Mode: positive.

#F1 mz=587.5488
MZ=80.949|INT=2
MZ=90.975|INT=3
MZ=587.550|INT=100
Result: Likely inorganic or metal-containing ion. A better scan would help confirm this. Retention time: 629 s.

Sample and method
Species: Mus musculus
Instrument: maXis
Preparation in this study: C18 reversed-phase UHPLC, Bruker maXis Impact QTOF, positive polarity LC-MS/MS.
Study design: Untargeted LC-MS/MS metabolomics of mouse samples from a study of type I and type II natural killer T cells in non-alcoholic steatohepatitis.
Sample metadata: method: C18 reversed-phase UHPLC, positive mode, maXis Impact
Dataset: SEED - Role of type I and type II natural killer T (NKT) cells in NASH (Non-alcoholic steatohepatitis)
Repository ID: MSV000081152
